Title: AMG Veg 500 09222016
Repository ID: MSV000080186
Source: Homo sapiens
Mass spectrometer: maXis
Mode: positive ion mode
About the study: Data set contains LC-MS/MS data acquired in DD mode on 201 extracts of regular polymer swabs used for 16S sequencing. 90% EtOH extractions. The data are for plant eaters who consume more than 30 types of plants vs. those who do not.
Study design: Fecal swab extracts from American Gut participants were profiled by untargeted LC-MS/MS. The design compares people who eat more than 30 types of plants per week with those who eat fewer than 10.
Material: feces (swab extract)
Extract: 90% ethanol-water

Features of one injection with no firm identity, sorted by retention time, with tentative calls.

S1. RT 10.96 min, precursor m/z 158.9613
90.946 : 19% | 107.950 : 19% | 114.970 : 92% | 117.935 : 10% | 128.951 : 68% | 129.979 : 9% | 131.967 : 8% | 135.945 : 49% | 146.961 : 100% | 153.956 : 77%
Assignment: Reads as inorganic or metal-containing ion. (p = 0.80)

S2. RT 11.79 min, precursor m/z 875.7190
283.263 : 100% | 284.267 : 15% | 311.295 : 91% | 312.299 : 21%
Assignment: Tentative composition C50H99O11+. (p = 0.80).
Assigned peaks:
  311.295 C20H39O2+
  283.263 C18H35O2+

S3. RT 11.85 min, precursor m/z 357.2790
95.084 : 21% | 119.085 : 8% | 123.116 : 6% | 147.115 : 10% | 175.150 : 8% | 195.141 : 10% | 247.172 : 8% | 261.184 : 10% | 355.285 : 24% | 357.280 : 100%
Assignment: Tentative composition C24H37O2+.

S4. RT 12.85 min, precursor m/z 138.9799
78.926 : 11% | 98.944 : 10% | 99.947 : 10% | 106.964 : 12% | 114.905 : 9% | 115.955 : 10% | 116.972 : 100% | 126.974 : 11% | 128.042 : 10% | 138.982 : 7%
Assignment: Reads as inorganic or metal-containing ion. (p = 0.65)
